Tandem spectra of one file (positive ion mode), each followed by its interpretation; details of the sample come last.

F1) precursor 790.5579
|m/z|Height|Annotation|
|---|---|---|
|790.559|100|C42H81NO10P+ precursor|
|772.549|47|C42H79NO9P+ (H2O lost)|
|756.558|38||
|184.073|38|C5H15NO4P+|
|754.541|8|C42H77NO8P+ (2 H2O lost)|
|605.545|6||
|702.474|4|C37H69NO9P+ (C5H12O lost)|
|605.568|3||
|385.272|3||
|773.536|2|C42H78O10P+ (NH3 lost)|
|125.003|2||
Result: Tentative composition C42H81NO10P+. Confidence 0.69. Retention time: 4.4 min.

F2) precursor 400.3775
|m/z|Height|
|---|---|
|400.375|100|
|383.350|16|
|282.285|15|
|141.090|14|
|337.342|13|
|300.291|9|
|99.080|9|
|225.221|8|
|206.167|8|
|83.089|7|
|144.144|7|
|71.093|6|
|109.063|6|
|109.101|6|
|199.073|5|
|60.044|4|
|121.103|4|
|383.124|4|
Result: By mass alone: 109.101 C8H13+, 60.044 C2H6NO+. Formula: undetermined. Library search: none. Retention time: 4.4 min.

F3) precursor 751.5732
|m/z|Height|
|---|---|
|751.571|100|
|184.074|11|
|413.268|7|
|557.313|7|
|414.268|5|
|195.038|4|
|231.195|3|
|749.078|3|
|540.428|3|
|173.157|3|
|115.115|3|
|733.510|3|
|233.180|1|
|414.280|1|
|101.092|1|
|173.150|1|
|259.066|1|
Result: C43H80N2O6P+; most likely C43H81N2O7P as [M+H-H2O]+. No structure assigned. Retention time: 4.6 min.

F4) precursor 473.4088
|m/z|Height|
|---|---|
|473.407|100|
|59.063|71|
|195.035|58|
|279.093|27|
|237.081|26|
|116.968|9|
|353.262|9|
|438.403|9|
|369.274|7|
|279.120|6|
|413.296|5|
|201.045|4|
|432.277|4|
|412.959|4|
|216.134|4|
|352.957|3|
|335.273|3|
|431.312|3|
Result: Tentative composition C30H53N2O2+. Another ion of the same compound would help confirm this. Some main peaks are unassigned, so the spectrum may be mixed. Retention time: 4.3 min.

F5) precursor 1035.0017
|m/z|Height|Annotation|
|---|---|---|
|360.325|100|C24H42NO+|
|385.277|51||
|697.662|36||
|858.691|14||
|972.949|8||
|858.661|6||
Result: Tentative composition C66H132NO6+. Class: Glycerolipids. Confidence 0.76. Retention time: 4.6 min.

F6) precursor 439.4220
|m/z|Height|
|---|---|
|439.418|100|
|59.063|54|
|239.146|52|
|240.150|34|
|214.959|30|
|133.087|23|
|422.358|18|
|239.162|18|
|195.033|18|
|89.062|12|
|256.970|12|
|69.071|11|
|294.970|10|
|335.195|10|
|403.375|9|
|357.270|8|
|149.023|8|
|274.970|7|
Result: By mass alone: 133.087 C6H13O3+, 69.071 C5H9+. Formula: undetermined. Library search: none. Retention time: 3.7 min.

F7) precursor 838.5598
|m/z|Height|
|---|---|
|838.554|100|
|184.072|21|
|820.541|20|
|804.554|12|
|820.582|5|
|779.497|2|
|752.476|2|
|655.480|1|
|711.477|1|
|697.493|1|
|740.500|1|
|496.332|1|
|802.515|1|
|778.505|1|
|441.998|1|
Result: A weak lead: PC 38:6;O2, C46H80NO10P, [M+H]+. Retention time: 4.5 min.

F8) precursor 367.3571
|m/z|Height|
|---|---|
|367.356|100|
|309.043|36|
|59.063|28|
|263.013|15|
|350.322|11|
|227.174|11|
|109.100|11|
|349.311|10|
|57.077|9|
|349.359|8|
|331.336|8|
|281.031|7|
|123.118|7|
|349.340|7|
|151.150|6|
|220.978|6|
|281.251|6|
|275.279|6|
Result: Tentative composition C24H47O2+. Retention time: 3.6 min.

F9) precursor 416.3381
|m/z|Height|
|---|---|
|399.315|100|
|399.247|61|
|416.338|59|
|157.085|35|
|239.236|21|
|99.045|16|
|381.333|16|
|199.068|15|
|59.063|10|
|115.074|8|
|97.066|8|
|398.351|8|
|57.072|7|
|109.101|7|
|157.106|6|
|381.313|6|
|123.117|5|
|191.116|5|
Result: By mass alone: 123.117 C9H15+, 109.101 C8H13+. Formula: undetermined. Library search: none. Retention time: 3.7 min.

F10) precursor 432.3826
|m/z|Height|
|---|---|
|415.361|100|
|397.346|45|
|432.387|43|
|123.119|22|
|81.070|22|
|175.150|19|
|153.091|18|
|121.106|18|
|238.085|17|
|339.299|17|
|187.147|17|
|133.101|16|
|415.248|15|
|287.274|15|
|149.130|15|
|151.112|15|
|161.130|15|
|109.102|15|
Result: Composition C28H50NO2+; not identified further. Retention time: 4.4 min.

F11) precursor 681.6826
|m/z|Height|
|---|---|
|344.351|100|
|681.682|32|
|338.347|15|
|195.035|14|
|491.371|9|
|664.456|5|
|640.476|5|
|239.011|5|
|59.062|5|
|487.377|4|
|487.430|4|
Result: Tentative formulas, best first: C43H89N2O3+ 0.22. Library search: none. Retention time: 4.6 min.

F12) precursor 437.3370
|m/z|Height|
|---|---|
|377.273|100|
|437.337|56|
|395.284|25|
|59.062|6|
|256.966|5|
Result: Composition C28H46NaO2+; not identified further. Another ion of the same compound would help confirm this. Some main peaks are unassigned, so the spectrum may be mixed. Retention time: 4.4 min.

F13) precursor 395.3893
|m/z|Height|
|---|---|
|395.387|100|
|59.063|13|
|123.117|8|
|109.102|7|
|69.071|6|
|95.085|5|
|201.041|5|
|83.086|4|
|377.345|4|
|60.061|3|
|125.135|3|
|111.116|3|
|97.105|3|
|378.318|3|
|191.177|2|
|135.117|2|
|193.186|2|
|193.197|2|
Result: Tentative composition C26H51O2+. Retention time: 3.8 min.

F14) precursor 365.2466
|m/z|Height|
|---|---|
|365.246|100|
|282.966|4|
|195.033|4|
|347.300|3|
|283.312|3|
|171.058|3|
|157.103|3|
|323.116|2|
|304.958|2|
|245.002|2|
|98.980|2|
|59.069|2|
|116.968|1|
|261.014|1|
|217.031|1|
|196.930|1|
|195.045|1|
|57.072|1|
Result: Composition C23H34NaO2+; not identified further. Another ion of the same compound would help confirm this. Retention time: 3.9 min.

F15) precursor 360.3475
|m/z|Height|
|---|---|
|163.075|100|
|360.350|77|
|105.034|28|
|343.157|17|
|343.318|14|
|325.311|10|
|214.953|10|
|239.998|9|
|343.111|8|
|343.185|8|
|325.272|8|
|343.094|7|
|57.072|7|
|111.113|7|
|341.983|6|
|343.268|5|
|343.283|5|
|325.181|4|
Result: Tentative composition C21H46NO3+. Retention time: 3.6 min.

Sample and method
Species: Mus musculus
Run details: health: diabetic; material: Kidney; genotype: db/db diabetic; method: positive ion mode
Data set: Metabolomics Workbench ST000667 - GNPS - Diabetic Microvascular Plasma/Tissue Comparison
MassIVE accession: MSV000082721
